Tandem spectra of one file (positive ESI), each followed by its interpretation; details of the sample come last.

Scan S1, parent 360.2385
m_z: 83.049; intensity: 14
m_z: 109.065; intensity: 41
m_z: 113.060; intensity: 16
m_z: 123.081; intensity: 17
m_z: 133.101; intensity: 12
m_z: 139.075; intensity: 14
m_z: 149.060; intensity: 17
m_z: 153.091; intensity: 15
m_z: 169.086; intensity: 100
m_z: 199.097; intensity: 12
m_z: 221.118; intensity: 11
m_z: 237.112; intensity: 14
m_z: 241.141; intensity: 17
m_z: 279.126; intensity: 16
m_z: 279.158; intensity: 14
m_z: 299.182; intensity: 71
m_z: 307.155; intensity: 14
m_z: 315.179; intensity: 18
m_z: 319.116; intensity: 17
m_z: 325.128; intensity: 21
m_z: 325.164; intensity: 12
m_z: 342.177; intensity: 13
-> Tentative composition C18H34NO6+. Estimated probability 0.57. Eluted at 5.1 min.
Assigned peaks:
- 279.158: C16H23O4+ (loss of C2H11NO2)
- 199.097: C10H15O4+ (loss of C8H19NO2)
- 169.086: C9H13O3+ (loss of C9H21NO3)
- 153.091: C9H13O2+
- 149.060: C9H9O2+
- 139.075: C8H11O2+
- 133.101: C10H13+
- 123.081: C8H11O+
- 113.060: C6H9O2+
- 109.065: C7H9O+
- 83.049: C5H7O+

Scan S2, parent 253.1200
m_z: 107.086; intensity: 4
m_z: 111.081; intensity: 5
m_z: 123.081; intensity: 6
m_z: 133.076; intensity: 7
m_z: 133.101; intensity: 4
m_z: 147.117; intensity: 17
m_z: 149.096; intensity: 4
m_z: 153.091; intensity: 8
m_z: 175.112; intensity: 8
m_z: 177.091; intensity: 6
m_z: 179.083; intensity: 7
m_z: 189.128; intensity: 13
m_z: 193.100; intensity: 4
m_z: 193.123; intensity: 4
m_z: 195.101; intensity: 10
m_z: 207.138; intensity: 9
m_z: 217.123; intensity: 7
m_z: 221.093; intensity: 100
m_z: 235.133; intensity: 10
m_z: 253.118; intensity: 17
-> By mass alone: 147.117 C11H15+, 133.076 C8H9N2+, 123.081 C8H11O+. No confident formula. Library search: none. Eluted at 5.5 min.

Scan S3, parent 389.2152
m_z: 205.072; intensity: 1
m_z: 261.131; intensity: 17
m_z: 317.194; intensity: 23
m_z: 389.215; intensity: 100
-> [M+Na]+ of C17H34O8; best candidate, uncertain: CCCCOCCOCCOCCOCCOCCOCCC(=O)O. Estimated probability 0.66. Eluted at 5.7 min.
Assigned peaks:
- 389.215: C17H34NaO8+ precursor
- 317.194: C14H30NaO6+ (loss of C3H4O2)
- 261.131: C10H22NaO6+ (loss of C7H12O2)
- 205.072: C8H13O6+ (loss of C9H21NaO2)
Chance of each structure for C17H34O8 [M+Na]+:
- CCCCOCCOCCOCCOCCOCCOCCC(=O)O 0.66
- something else 0.34

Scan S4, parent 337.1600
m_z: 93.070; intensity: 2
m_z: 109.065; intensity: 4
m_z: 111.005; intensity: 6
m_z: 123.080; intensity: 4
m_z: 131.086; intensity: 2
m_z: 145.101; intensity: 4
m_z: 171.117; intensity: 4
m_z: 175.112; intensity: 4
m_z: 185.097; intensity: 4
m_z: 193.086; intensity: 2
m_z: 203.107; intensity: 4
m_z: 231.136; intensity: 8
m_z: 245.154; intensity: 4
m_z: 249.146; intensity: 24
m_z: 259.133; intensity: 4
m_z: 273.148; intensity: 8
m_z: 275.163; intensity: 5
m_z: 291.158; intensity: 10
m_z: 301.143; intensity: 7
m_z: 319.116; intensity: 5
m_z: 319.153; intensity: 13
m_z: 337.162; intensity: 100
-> Tentative composition C16H26NaO6+. Estimated probability 0.74. Eluted at 5.8 min.
Assigned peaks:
- 337.162: C16H26NaO6+ precursor
- 291.158: C15H24NaO4+ (loss of CH2O2)
- 275.163: C15H24NaO3+ (loss of CH2O3)
- 259.133: C16H19O3+ (loss of H7NaO3)
- 249.146: C13H22NaO3+ (loss of C3H4O3)
- 245.154: C16H21O2+ (loss of H5NaO4)
- 231.136: C13H20NaO2+ (loss of C3H6O4)
- 203.107: C13H15O2+ (loss of C3H11NaO4)
- 193.086: C11H13O3+ (loss of C5H13NaO3)
- 185.097: C13H13O+ (loss of C3H13NaO5)
- 175.112: C12H15O+ (loss of C4H11NaO5)
- 171.117: C13H15+ (loss of C3H11NaO6)
- 145.101: C11H13+ (loss of C5H13NaO6)
- 131.086: C10H11+
- 123.080: C8H11O+
- 111.005: C3H4NaO3+
- 109.065: C7H9O+
- 93.070: C7H9+

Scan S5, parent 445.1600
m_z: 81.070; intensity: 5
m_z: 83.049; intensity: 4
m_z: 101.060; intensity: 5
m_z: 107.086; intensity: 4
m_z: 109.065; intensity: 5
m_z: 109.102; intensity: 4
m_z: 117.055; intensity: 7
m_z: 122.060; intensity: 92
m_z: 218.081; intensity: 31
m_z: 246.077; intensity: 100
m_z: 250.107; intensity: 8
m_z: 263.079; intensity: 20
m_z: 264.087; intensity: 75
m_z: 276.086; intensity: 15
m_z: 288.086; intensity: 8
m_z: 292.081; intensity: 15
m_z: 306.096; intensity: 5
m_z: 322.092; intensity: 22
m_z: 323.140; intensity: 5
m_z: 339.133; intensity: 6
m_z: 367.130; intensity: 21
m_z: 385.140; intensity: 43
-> Mass differences fit C2H4O2 to 385.140. By mass alone: 122.060 C7H8NO+, 117.055 C5H9O3+. Tentative formulas, best first: C22H25N2O8+, score 0.27. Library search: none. Eluted at 5.9 min.

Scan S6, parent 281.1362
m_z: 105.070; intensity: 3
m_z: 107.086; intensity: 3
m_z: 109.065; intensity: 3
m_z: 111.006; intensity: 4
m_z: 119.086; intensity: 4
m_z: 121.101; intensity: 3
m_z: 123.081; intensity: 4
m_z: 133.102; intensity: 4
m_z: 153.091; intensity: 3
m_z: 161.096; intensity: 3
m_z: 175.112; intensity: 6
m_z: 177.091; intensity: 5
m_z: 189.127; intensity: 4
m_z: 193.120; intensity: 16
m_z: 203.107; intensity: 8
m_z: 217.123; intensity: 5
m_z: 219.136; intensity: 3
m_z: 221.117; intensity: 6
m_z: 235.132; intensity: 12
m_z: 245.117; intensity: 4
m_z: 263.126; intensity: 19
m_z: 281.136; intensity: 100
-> Ion C13H22NaO5+, likely [M+Na]+ of C13H22O5; structure open. Estimated probability 0.82. Eluted at 5.9 min.
Assigned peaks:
- 281.136: C13H22NaO5+ precursor
- 263.126: C13H20NaO4+ (loss of H2O)
- 221.117: C13H17O3+ (loss of H5NaO2)
- 219.136: C12H20NaO2+ (loss of CH2O3)
- 203.107: C13H15O2+ (loss of H7NaO3)
- 193.120: C10H18NaO2+ (loss of C3H4O3)
- 189.127: C13H17O+ (loss of H5NaO4)
- 177.091: C11H13O2+ (loss of C2H9NaO3)
- 175.112: C12H15O+ (loss of CH7NaO4)
- 161.096: C11H13O+ (loss of C2H9NaO4)
- 153.091: C9H13O2+ (loss of C4H9NaO3)
- 133.102: C10H13+ (loss of C3H9NaO5)
- 123.081: C8H11O+ (loss of C5H11NaO4)
- 121.101: C9H13+ (loss of C4H9NaO5)
- 119.086: C9H11+ (loss of C4H11NaO5)
- 111.006: C3H4NaO3+ (loss of C10H18O2)
- 109.065: C7H9O+ (loss of C6H13NaO4)
- 107.086: C8H11+ (loss of C5H11NaO5)
- 105.070: C8H9+ (loss of C5H13NaO5)

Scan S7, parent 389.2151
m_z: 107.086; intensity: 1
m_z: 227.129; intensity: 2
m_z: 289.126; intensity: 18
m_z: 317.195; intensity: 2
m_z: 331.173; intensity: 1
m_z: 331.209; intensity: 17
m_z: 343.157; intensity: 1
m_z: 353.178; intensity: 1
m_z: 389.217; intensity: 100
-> Ion C17H34NaO8+, likely [M+Na]+ of C17H34O8; structure open. A better scan would help confirm this. Estimated probability 0.76. Eluted at 5.9 min.
Assigned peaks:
- 389.217: C17H34NaO8+ precursor
- 331.209: C15H32NaO6+ (loss of C2H2O2)
- 331.173: C14H28NaO7+ (loss of C3H6O)
- 289.126: C11H22NaO7+ (loss of C6H12O)
- 107.086: C8H11+
Chance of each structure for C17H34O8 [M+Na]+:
- CCCCOCCOCCOCCOCCOCCOCCC(=O)O 0.19
- CC(O)COC(C)COC(C)COC(C)COC(C)COCC(=O)O (in silico) 0.05
- something else 0.76

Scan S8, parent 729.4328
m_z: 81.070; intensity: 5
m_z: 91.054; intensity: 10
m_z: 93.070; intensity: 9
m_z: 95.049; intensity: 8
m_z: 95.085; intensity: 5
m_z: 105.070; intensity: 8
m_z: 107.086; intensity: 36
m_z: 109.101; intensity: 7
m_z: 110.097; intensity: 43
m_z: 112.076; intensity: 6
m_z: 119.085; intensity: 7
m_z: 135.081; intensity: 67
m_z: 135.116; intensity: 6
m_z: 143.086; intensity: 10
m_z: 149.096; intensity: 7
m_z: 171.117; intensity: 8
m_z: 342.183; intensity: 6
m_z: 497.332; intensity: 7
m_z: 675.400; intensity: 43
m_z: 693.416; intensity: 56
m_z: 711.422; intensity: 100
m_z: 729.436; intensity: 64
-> Ion C40H61N2O10+, likely [M+H]+ of C40H60N2O10; structure open. Estimated probability 0.75. Eluted at 6.3 min.
Assigned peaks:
- 729.436: C40H61N2O10+ precursor
- 711.422: C40H59N2O9+ (loss of H2O)
- 675.400: C40H55N2O7+ (loss of 3 H2O)
- 497.332: C24H49O10+
- 171.117: C13H15+
- 149.096: C10H13O+
- 143.086: C11H11+
- 135.081: C9H11O+
- 119.085: C9H11+
- 112.076: C6H10NO+
- 110.097: C7H12N+
- 109.101: C8H13+
- 107.086: C8H11+
- 105.070: C8H9+
- 95.085: C7H11+
- 95.049: C6H7O+
- 93.070: C7H9+
- 91.054: C7H7+
- 81.070: C6H9+

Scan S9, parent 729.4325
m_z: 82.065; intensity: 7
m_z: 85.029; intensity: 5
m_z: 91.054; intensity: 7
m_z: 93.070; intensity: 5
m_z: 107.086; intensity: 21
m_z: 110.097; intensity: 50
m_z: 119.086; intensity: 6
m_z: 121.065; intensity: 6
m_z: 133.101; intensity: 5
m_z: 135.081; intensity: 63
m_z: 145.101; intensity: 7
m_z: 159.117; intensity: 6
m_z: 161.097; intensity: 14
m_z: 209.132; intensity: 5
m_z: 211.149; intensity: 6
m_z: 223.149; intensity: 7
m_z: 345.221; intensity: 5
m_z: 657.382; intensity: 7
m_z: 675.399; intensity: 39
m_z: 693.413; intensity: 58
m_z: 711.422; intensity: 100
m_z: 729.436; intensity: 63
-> Ion C40H61N2O10+, likely [M+H]+ of C40H60N2O10; structure open. Estimated probability 0.75. Eluted at 6.3 min.
Assigned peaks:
- 729.436: C40H61N2O10+ precursor
- 711.422: C40H59N2O9+ (loss of H2O)
- 693.413: C40H57N2O8+ (loss of 2 H2O)
- 345.221: C25H29O+
- 223.149: C17H19+
- 211.149: C16H19+
- 209.132: C16H17+
- 161.097: C11H13O+
- 159.117: C12H15+
- 145.101: C11H13+
- 135.081: C9H11O+
- 133.101: C10H13+
- 121.065: C8H9O+
- 119.086: C9H11+
- 110.097: C7H12N+
- 107.086: C8H11+
- 93.070: C7H9+
- 91.054: C7H7+
- 85.029: C4H5O2+
- 82.065: C5H8N+

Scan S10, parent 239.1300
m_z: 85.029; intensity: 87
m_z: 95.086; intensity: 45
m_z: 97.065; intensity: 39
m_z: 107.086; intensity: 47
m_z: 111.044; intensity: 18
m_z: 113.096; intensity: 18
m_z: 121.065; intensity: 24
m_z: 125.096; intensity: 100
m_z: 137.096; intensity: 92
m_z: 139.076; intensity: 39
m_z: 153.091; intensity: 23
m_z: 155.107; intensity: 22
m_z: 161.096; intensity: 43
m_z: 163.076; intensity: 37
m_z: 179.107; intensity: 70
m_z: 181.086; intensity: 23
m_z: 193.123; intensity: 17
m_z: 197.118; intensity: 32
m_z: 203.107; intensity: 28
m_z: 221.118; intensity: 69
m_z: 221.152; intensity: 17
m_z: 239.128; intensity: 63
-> Ion C13H19O4+, likely [M+H]+ of C13H18O4; structure open. Estimated probability 0.71. Eluted at 6.3 min.
Assigned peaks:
- 239.128: C13H19O4+ precursor
- 221.118: C13H17O3+ (loss of H2O)
- 203.107: C13H15O2+ (loss of 2 H2O)
- 197.118: C11H17O3+ (loss of C2H2O)
- 193.123: C12H17O2+ (loss of CH2O2)
- 181.086: C10H13O3+ (loss of C3H6O)
- 179.107: C11H15O2+ (loss of C2H4O2)
- 163.076: C10H11O2+ (loss of C3H8O2)
- 161.096: C11H13O+ (loss of C2H6O3)
- 155.107: C9H15O2+ (loss of C4H4O2)
- 153.091: C9H13O2+ (loss of C4H6O2)
- 139.076: C8H11O2+ (loss of C5H8O2)
- 137.096: C9H13O+ (loss of C4H6O3)
- 125.096: C8H13O+ (loss of C5H6O3)
- 121.065: C8H9O+ (loss of C5H10O3)
- 113.096: C7H13O+ (loss of C6H6O3)
- 111.044: C6H7O2+ (loss of C7H12O2)
- 107.086: C8H11+ (loss of C5H8O4)
- 97.065: C6H9O+ (loss of C7H10O3)
- 95.086: C7H11+ (loss of C6H8O4)
- 85.029: C4H5O2+ (loss of C9H14O2)

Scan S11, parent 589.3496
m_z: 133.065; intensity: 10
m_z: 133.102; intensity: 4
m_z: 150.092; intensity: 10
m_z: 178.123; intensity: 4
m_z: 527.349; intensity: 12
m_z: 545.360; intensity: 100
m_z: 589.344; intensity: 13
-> Tentative composition C32H49N2O8+. Estimated probability 0.79. Eluted at 6.9 min.
Assigned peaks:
- 589.344: C32H49N2O8+ precursor
- 545.360: C31H49N2O6+ (loss of CO2)
- 527.349: C31H47N2O5+ (loss of CH2O3)
- 178.123: C11H16NO+
- 150.092: C9H12NO+
- 133.102: C10H13+
- 133.065: C9H9O+

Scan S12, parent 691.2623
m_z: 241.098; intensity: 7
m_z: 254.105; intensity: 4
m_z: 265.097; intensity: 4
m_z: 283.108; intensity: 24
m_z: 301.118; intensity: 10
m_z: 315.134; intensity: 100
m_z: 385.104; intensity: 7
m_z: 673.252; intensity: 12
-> Tentative composition C35H39N4O11+. Estimated probability 0.67. Eluted at 6.9 min.
Assigned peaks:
- 673.252: C35H37N4O10+ (loss of H2O)
- 385.104: C19H17N2O7+
- 315.134: C17H19N2O4+
- 301.118: C16H17N2O4+
- 283.108: C16H15N2O3+
- 265.097: C16H13N2O2+
- 241.098: C14H13N2O2+

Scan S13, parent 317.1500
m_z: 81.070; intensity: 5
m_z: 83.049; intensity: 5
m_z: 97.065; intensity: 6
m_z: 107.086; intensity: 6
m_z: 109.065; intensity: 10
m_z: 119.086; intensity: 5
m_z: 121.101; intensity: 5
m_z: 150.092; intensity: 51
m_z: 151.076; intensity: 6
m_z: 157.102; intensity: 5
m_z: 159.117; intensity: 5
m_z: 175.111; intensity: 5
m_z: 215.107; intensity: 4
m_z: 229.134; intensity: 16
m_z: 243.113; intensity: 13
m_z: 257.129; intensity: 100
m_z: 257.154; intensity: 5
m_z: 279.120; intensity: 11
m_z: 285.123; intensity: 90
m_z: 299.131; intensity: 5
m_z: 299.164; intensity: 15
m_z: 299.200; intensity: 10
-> Ion C17H21N2O4+, likely [M+H]+ of C17H20N2O4; structure open. Estimated probability 0.79. Eluted at 7.0 min.
Assigned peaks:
- 285.123: C16H17N2O3+ (loss of CH4O)
- 257.129: C15H17N2O2+ (loss of C2H4O2)
- 243.113: C14H15N2O2+ (loss of C3H6O2)
- 229.134: C14H17N2O+ (loss of C3H4O3)
- 215.107: C14H15O2+ (loss of C3H6N2O2)
- 175.111: C12H15O+ (loss of C5H6N2O3)
- 159.117: C12H15+ (loss of C5H6N2O4)
- 157.102: C12H13+ (loss of C5H8N2O4)
- 151.076: C9H11O2+ (loss of C8H10N2O2)
- 150.092: C9H12NO+ (loss of C8H9NO3)
- 121.101: C9H13+ (loss of C8H8N2O4)
- 119.086: C9H11+ (loss of C8H10N2O4)
- 109.065: C7H9O+
- 107.086: C8H11+
- 97.065: C6H9O+
- 83.049: C5H7O+
- 81.070: C6H9+

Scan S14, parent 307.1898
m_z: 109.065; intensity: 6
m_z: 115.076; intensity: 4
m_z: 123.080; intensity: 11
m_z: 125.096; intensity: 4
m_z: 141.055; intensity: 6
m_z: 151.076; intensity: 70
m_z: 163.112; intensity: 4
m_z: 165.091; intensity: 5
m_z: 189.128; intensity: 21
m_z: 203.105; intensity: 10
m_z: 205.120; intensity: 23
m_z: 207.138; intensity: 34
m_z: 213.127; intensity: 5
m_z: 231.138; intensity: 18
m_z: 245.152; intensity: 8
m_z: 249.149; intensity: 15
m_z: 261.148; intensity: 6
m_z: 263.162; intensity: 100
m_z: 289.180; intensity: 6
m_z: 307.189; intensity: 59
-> Tentative composition C18H27O4+. A better scan would help confirm this. Estimated probability 0.86. Eluted at 7.1 min.
Assigned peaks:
- 307.189: C18H27O4+ precursor
- 289.180: C18H25O3+ (loss of H2O)
- 261.148: C16H21O3+ (loss of C2H6O)
- 249.149: C15H21O3+ (loss of C3H6O)
- 231.138: C15H19O2+ (loss of C3H8O2)
- 213.127: C15H17O+ (loss of C3H10O3)
- 207.138: C13H19O2+ (loss of C5H8O2)
- 189.128: C13H17O+ (loss of C5H10O3)
- 165.091: C10H13O2+ (loss of C8H14O2)
- 163.112: C11H15O+ (loss of C7H12O3)
- 151.076: C9H11O2+ (loss of C9H16O2)
- 141.055: C7H9O3+ (loss of C11H18O)
- 125.096: C8H13O+ (loss of C10H14O3)
- 123.080: C8H11O+ (loss of C10H16O3)
- 115.076: C6H11O2+ (loss of C12H16O2)
- 109.065: C7H9O+ (loss of C11H18O3)

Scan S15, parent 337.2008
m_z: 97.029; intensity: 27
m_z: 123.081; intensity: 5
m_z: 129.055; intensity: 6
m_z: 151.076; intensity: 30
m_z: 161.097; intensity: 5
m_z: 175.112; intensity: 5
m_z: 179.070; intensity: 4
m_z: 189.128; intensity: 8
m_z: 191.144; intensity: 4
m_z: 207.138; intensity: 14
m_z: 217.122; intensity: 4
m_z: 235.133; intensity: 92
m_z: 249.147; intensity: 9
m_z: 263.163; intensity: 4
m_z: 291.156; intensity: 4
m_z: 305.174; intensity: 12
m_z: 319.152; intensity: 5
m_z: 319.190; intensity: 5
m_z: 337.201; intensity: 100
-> Ion C19H29O5+, likely [M+H]+ of C19H28O5; structure open. Estimated probability 0.82. Eluted at 7.1 min.
Assigned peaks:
- 337.201: C19H29O5+ precursor
- 319.190: C19H27O4+ (loss of H2O)
- 235.133: C14H19O3+ (loss of C5H10O2)
- 217.122: C14H17O2+ (loss of C5H12O3)
- 207.138: C13H19O2+ (loss of C6H10O3)
- 191.144: C13H19O+ (loss of C6H10O4)
- 189.128: C13H17O+ (loss of C6H12O4)
- 179.070: C10H11O3+ (loss of C9H18O2)
- 175.112: C12H15O+ (loss of C7H14O4)
- 161.097: C11H13O+ (loss of C8H16O4)
- 151.076: C9H11O2+ (loss of C10H18O3)
- 129.055: C6H9O3+
- 123.081: C8H11O+
- 97.029: C5H5O2+

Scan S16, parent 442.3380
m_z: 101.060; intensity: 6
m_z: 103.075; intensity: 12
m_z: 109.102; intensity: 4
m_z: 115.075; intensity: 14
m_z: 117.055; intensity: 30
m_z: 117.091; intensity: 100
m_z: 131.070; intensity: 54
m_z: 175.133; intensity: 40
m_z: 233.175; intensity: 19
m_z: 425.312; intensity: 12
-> [M+NH4]+ of C21H44O8; a weak lead is PPG (7), CC(O)COC(C)COC(C)COC(C)COC(C)COC(C)COC(C)CO or something close to it. Estimated probability 0.66. Eluted at 7.1 min.
Assigned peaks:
- 425.312: C21H45O8+ (loss of NH3)
- 233.175: C12H25O4+
- 175.133: C9H19O3+
- 131.070: C6H11O3+
- 117.091: C6H13O2+
- 117.055: C5H9O3+
- 115.075: C6H11O2+
- 109.102: C8H13+
- 103.075: C5H11O2+
- 101.060: C5H9O2+
Chance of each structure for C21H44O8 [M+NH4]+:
- PPG (7), CC(O)COC(C)COC(C)COC(C)COC(C)COC(C)COC(C)CO 0.41
- OCCCOCCCOCCCOCCCOCCCOCCCOCCCO 0.16
- something else 0.43

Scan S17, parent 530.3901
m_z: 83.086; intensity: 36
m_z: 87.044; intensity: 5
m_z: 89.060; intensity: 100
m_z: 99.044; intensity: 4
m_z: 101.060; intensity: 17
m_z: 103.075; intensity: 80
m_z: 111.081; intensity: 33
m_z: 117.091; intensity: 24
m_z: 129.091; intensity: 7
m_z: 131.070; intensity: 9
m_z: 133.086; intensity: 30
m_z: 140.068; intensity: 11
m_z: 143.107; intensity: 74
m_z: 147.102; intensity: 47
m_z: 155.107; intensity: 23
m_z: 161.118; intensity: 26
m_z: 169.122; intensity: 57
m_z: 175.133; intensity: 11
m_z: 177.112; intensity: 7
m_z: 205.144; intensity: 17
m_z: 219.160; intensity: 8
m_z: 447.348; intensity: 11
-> Ion C25H56NO10+, likely [M+NH4]+ of C25H52O10; structure open. A better scan would help confirm this. Estimated probability 0.89. Eluted at 7.3 min.
Assigned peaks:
- 219.160: C11H23O4+
- 205.144: C10H21O4+
- 177.112: C8H17O4+
- 175.133: C9H19O3+
- 169.122: C10H17O2+
- 161.118: C8H17O3+
- 155.107: C9H15O2+
- 147.102: C7H15O3+
- 143.107: C8H15O2+
- 133.086: C6H13O3+
- 131.070: C6H11O3+
- 129.091: C7H13O2+
- 117.091: C6H13O2+
- 111.081: C7H11O+
- 103.075: C5H11O2+
- 101.060: C5H9O2+
- 99.044: C5H7O2+
- 89.060: C4H9O2+
- 87.044: C4H7O2+
- 83.086: C6H11+

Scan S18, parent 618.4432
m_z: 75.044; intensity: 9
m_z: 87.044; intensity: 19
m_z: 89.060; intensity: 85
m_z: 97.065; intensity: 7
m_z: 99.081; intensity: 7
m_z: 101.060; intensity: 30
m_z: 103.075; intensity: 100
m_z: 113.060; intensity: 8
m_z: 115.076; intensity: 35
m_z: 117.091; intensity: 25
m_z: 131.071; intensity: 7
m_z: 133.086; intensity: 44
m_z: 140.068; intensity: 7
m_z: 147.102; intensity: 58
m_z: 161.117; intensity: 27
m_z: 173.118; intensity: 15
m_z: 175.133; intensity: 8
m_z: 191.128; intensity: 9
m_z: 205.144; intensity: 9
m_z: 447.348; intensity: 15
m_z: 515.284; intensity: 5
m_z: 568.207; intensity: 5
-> Ion C29H64NO12+, likely [M+NH4]+ of C29H60O12; structure open. Class: Organooxygen compounds. Estimated probability 0.81. Eluted at 7.3 min.
Assigned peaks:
- 205.144: C10H21O4+
- 191.128: C9H19O4+
- 175.133: C9H19O3+
- 173.118: C9H17O3+
- 161.117: C8H17O3+
- 147.102: C7H15O3+
- 133.086: C6H13O3+
- 131.071: C6H11O3+
- 117.091: C6H13O2+
- 115.076: C6H11O2+
- 113.060: C6H9O2+
- 103.075: C5H11O2+
- 101.060: C5H9O2+
- 99.081: C6H11O+
- 97.065: C6H9O+
- 89.060: C4H9O2+
- 87.044: C4H7O2+
- 75.044: C3H7O2+

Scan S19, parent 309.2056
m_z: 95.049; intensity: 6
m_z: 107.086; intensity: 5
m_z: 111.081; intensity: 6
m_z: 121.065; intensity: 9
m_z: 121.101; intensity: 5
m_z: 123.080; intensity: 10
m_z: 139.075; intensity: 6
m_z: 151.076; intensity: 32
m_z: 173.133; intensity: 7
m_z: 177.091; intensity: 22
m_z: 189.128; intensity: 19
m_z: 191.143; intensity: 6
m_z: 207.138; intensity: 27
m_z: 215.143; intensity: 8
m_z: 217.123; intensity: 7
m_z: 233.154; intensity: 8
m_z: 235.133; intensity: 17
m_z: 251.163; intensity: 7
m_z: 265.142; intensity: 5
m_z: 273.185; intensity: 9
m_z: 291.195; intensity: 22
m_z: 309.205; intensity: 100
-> Tentative composition C18H29O4+. A better scan would help confirm this. Estimated probability 0.80. Eluted at 7.3 min.
Assigned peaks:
- 309.205: C18H29O4+ precursor
- 291.195: C18H27O3+ (loss of H2O)
- 273.185: C18H25O2+ (loss of 2 H2O)
- 235.133: C14H19O3+ (loss of C4H10O)
- 233.154: C15H21O2+ (loss of C3H8O2)
- 215.143: C15H19O+ (loss of C3H10O3)
- 207.138: C13H19O2+ (loss of C5H10O2)
- 191.143: C13H19O+ (loss of C5H10O3)
- 189.128: C13H17O+ (loss of C5H12O3)
- 177.091: C11H13O2+ (loss of C7H16O2)
- 173.133: C13H17+ (loss of C5H12O4)
- 151.076: C9H11O2+ (loss of C9H18O2)
- 139.075: C8H11O2+ (loss of C10H18O2)
- 123.080: C8H11O+ (loss of C10H18O3)
- 121.101: C9H13+ (loss of C9H16O4)
- 121.065: C8H9O+ (loss of C10H20O3)
- 111.081: C7H11O+ (loss of C11H18O3)
- 107.086: C8H11+
- 95.049: C6H7O+

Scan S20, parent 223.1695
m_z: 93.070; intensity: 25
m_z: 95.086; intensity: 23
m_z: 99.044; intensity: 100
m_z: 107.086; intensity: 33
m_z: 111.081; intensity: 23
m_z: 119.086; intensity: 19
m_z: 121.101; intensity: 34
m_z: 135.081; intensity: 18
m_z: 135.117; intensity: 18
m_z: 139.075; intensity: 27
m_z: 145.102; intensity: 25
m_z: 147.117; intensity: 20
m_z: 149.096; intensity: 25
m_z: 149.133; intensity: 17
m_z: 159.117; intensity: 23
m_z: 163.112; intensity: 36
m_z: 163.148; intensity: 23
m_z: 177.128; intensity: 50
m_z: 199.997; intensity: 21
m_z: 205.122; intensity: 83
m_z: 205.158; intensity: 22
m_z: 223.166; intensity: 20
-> Ion C14H23O2+, likely [M+H]+ of C14H22O2; structure open. Estimated probability 0.79. Eluted at 7.4 min.
Assigned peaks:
- 205.158: C14H21O+ (loss of H2O)
- 177.128: C12H17O+ (loss of C2H6O)
- 163.148: C12H19+ (loss of C2H4O2)
- 163.112: C11H15O+ (loss of C3H8O)
- 159.117: C12H15+ (loss of C2H8O2)
- 149.133: C11H17+ (loss of C3H6O2)
- 149.096: C10H13O+ (loss of C4H10O)
- 147.117: C11H15+ (loss of C3H8O2)
- 145.102: C11H13+ (loss of C3H10O2)
- 139.075: C8H11O2+ (loss of C6H12)
- 135.117: C10H15+ (loss of C4H8O2)
- 135.081: C9H11O+ (loss of C5H12O)
- 121.101: C9H13+ (loss of C5H10O2)
- 119.086: C9H11+ (loss of C5H12O2)
- 111.081: C7H11O+ (loss of C7H12O)
- 107.086: C8H11+ (loss of C6H12O2)
- 99.044: C5H7O2+ (loss of C9H16)
- 95.086: C7H11+ (loss of C7H12O2)
- 93.070: C7H9+ (loss of C7H14O2)

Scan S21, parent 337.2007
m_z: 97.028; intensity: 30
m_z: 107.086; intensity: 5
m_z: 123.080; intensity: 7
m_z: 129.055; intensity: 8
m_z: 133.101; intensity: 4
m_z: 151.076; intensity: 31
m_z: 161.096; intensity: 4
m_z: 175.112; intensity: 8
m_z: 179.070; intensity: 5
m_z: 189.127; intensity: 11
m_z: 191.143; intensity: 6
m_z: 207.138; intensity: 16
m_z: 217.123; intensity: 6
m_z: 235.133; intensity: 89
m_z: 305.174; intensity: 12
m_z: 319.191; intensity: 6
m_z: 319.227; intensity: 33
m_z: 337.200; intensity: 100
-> Ion C19H29O5+, likely [M+H]+ of C19H28O5; structure open. Estimated probability 0.82. Eluted at 7.4 min.
Assigned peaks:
- 337.200: C19H29O5+ precursor
- 319.191: C19H27O4+ (loss of H2O)
- 305.174: C18H25O4+ (loss of CH4O)
- 235.133: C14H19O3+ (loss of C5H10O2)
- 217.123: C14H17O2+ (loss of C5H12O3)
- 207.138: C13H19O2+ (loss of C6H10O3)
- 191.143: C13H19O+ (loss of C6H10O4)
- 189.127: C13H17O+ (loss of C6H12O4)
- 179.070: C10H11O3+ (loss of C9H18O2)
- 175.112: C12H15O+ (loss of C7H14O4)
- 161.096: C11H13O+ (loss of C8H16O4)
- 151.076: C9H11O2+ (loss of C10H18O3)
- 133.101: C10H13+
- 129.055: C6H9O3+
- 123.080: C8H11O+
- 107.086: C8H11+
- 97.028: C5H5O2+

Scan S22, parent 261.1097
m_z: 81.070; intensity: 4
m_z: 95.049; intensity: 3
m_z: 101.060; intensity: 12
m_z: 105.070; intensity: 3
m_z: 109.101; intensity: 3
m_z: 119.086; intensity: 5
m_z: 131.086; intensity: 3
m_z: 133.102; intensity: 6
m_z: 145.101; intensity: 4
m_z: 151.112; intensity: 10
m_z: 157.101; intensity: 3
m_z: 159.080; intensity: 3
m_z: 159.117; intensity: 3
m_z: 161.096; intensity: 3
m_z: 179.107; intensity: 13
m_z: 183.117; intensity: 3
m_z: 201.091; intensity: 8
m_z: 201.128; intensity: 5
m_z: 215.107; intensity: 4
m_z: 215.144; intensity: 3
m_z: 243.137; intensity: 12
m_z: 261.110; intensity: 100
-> Ion C13H18NaO4+, likely [M+Na]+ of C13H18O4; structure open. A better scan would help confirm this. Estimated probability 0.83. Eluted at 7.4 min.
Assigned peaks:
- 261.110: C13H18NaO4+ precursor
- 201.091: C13H13O2+ (loss of H5NaO2)
- 179.107: C11H15O2+ (loss of C2H3NaO2)
- 161.096: C11H13O+ (loss of C2H5NaO3)
- 159.117: C12H15+ (loss of CH3NaO4)
- 159.080: C11H11O+ (loss of C2H7NaO3)
- 157.101: C12H13+ (loss of CH5NaO4)
- 151.112: C10H15O+ (loss of C3H3NaO3)
- 145.101: C11H13+ (loss of C2H5NaO4)
- 133.102: C10H13+ (loss of C3H5NaO4)
- 131.086: C10H11+ (loss of C3H7NaO4)
- 119.086: C9H11+ (loss of C4H7NaO4)
- 109.101: C8H13+ (loss of C5H5NaO4)
- 105.070: C8H9+ (loss of C5H9NaO4)
- 101.060: C5H9O2+ (loss of C8H9NaO2)
- 95.049: C6H7O+ (loss of C7H11NaO3)
- 81.070: C6H9+ (loss of C7H9NaO4)

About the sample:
Organism or sample type: Pseudo-nitzschia delicatissima
Acquired on: Q-Exactive
Study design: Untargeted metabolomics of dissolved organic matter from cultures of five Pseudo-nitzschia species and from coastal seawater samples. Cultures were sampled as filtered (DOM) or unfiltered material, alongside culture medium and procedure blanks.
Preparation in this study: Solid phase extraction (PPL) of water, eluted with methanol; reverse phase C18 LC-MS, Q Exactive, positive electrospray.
Extract: filtered (DOM)
Material: culture dissolved organic matter
Dataset: Pseudonitzschia Metabolomes
Accession: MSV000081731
